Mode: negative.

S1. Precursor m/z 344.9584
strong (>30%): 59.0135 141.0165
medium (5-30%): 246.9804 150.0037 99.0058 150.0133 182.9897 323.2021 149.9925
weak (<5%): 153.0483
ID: No confident formula. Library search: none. The spectrum may be mixed. Eluted at 7.7 min. Collision energy 35.

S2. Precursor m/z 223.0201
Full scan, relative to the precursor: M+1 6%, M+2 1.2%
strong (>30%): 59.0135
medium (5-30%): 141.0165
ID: Likely salt cluster ion: C6H9O6Na2-. Confidence 0.97. Eluted at 7.7 min. Collision energy 35.

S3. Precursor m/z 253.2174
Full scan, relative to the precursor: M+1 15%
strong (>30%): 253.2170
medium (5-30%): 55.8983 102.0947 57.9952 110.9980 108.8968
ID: Tentative composition C16H29O2-. Eluted at 7.7 min. Collision energy 35.

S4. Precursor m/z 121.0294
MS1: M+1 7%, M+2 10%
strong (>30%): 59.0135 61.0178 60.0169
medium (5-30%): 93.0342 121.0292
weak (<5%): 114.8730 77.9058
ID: Likely formula C7H6O2 ([M-H]-, ion C7H5O2-). Eluted at 7.7 min. Collision energy 35.

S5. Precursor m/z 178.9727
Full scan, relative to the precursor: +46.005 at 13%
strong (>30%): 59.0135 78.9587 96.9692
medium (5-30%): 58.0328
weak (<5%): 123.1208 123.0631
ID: Likely salt cluster ion: C2H5O6PNa-. Confidence 0.96. Eluted at 7.7 min. Collision energy 35.

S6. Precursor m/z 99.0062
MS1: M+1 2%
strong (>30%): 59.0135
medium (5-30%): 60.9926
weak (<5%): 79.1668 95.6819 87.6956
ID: Likely salt cluster ion: C2H4O3Na-. This scan alone may not settle the call. Confidence 0.95. Eluted at 7.7 min. Collision energy 35.

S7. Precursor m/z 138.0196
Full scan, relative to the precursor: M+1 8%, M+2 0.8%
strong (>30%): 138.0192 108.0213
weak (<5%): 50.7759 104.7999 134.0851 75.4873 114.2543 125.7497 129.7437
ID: Composition C6H4NO3-; not identified further. This scan alone may not settle the call. Eluted at 7.7 min. Collision energy 35.

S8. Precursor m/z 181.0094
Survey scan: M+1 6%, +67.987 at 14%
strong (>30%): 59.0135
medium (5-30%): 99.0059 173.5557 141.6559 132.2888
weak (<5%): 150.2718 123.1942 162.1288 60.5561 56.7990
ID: Likely salt cluster ion: C4H7O5Na2-. This scan alone may not settle the call. Confidence 0.95. Eluted at 7.7 min. Collision energy 35.

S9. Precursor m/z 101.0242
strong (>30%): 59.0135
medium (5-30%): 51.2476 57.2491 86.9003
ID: Composition C4H5O3-; not identified further. This scan alone may not settle the call. Confidence 0.98. The spectrum may be mixed. Eluted at 7.7 min. Collision energy 35.
Peak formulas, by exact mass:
- 59.0135: C2H3O2-

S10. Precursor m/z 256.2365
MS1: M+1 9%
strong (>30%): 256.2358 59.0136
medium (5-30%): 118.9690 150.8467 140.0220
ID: Likely formula C16H32O2 ([M-H]-, ion C16H31O2-). The selected precursor is its M+1 isotope peak. Confidence 0.78. Eluted at 7.7 min. Collision energy 35.

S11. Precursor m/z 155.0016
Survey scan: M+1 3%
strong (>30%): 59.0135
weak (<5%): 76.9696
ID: Tentative composition C3H7O5S-. This spectrum alone may not be enough to confirm it. Confidence 0.84. Eluted at 7.7 min. Collision energy 35.
Structure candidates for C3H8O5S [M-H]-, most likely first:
- LLQ, O=S(=O)(O)CC(O)CO: 0.45
- 2,2-dihydroxypropane-1-sulfonic acid, CC(O)(O)CS(=O)(=O)O: 0.03
- other: 0.52
Peak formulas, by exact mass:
- 59.0135: C2H3O2-

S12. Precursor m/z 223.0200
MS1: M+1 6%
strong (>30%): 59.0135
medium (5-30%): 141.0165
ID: Likely salt cluster ion: C6H9O6Na2-. Confidence 0.97. Eluted at 7.8 min. Collision energy 35.

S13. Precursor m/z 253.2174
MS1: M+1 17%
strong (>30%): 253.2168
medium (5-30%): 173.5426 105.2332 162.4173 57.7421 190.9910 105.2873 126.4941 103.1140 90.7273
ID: Tentative composition C16H29O2-. This scan alone may not settle the call. Eluted at 7.8 min. Collision energy 35.

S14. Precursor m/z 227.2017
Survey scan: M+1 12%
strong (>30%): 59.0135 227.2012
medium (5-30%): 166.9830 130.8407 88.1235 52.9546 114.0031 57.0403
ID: Likely formula C14H28O2 ([M-H]-, ion C14H27O2-). Confidence 0.89. Eluted at 7.8 min. Collision energy 35.
Structure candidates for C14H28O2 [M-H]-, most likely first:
- Dodecyl acetate, CCCCCCCCCCCCOC(C)=O: 0.17
- other: 0.83
Peak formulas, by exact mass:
- 59.0135: C2H3O2-
- 227.2012: precursor

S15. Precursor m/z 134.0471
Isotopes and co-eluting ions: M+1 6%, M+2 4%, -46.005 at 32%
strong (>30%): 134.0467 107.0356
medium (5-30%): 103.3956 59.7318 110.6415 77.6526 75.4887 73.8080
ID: Composition C5H4N5-; not identified further. This scan alone may not settle the call. Eluted at 7.8 min. Collision energy 35.

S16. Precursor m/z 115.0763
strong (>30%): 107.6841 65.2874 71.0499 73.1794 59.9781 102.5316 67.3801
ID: Composition C6H11O2-; not identified further. This scan alone may not settle the call. Much of the strong signal is not assigned to this ion. The spectrum may be mixed. Eluted at 7.8 min. Collision energy 35.

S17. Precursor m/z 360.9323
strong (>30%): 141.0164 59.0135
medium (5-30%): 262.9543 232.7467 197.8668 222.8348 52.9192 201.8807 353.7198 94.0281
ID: No confident formula. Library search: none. The spectrum may be mixed. Eluted at 7.8 min. Collision energy 35.

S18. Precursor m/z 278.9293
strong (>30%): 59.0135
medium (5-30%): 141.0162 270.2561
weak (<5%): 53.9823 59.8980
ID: Likely salt cluster ion: C4H6O8ClNaK-. This scan alone may not settle the call. Confidence 0.95. The spectrum may be mixed. Eluted at 7.8 min. Collision energy 35.

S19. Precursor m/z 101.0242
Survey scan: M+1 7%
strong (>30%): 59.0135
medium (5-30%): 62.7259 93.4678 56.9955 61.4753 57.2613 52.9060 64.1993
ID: Tentative composition C4H5O3-. Much of the strong signal is not assigned to this ion. Eluted at 7.8 min. Collision energy 35.

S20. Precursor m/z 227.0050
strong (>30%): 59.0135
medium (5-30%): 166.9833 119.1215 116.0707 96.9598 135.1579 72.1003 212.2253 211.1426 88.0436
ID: Candidate ion formulas, none certain: C6H11O5S2- (48% of fragment height). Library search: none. The spectrum may be mixed. Eluted at 7.8 min. Collision energy 35.

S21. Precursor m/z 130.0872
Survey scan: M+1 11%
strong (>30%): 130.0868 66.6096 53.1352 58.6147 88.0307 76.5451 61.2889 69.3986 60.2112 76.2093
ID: Tentative composition C6H12NO2-. This scan alone may not settle the call. Much of the strong signal is not assigned to this ion. Eluted at 7.8 min. Collision energy 35.

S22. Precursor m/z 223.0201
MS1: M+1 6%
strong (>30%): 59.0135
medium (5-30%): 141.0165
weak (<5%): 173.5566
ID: Likely salt cluster ion: C6H9O6Na2-. This scan alone may not settle the call. Confidence 0.95. Eluted at 7.9 min. Collision energy 35.

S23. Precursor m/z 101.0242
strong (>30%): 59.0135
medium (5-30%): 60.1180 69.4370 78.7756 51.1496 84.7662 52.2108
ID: Composition C4H5O3-; not identified further. This scan alone may not settle the call. Confidence 0.93. Eluted at 7.9 min. Collision energy 35.
Peak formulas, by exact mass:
- 59.0135: C2H3O2-

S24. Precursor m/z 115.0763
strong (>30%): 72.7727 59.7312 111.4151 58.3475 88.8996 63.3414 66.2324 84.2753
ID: Tentative composition C6H11O2-. This scan alone may not settle the call. Much of the strong signal is not assigned to this ion. The spectrum may be mixed. Eluted at 7.9 min. Collision energy 35.

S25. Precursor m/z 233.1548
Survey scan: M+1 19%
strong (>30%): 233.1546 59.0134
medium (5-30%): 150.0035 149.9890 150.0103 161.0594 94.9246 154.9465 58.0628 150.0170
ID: Tentative composition C15H21O2-. Eluted at 7.9 min. Collision energy 35.

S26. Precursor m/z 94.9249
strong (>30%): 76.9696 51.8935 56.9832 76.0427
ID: Reads as inorganic or metal-containing ion. Confidence 0.65. Eluted at 7.9 min. Collision energy 35.

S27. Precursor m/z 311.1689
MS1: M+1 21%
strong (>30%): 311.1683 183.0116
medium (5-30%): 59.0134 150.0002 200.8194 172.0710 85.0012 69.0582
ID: Composition C17H27O3S-; not identified further. This scan alone may not settle the call. Eluted at 7.9 min. Collision energy 35.

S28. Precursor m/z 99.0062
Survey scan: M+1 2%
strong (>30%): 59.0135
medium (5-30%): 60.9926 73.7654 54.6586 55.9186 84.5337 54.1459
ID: Likely salt cluster ion: C2H4O3Na-. This scan alone may not settle the call. Confidence 0.95. Eluted at 8.0 min. Collision energy 35.

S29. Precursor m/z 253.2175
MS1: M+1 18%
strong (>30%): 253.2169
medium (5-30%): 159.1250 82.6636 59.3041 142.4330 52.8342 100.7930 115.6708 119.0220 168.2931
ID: Tentative composition C16H29O2-. This scan alone may not settle the call. Eluted at 8.0 min. Collision energy 35.

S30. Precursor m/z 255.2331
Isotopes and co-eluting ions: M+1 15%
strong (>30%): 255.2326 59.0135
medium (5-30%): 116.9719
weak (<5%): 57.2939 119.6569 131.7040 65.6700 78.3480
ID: Likely formula C16H32O2 ([M-H]-, ion C16H31O2-). Confidence 0.79. Eluted at 8.0 min. Collision energy 35.
Structure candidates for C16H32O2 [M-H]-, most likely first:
- Palmitic acid, CCCCCCCCCCCCCCCC(=O)O: 0.35
- Tetradecyl acetate, CCCCCCCCCCCCCCOC(C)=O: 0.11
- other: 0.54
Peak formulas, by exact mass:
- 59.0135: C2H3O2-
- 255.2326: precursor

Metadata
Organism or sample type: Vibrio cholerae
Mass spectrometer: Thermo Fusion Orbitrap
Study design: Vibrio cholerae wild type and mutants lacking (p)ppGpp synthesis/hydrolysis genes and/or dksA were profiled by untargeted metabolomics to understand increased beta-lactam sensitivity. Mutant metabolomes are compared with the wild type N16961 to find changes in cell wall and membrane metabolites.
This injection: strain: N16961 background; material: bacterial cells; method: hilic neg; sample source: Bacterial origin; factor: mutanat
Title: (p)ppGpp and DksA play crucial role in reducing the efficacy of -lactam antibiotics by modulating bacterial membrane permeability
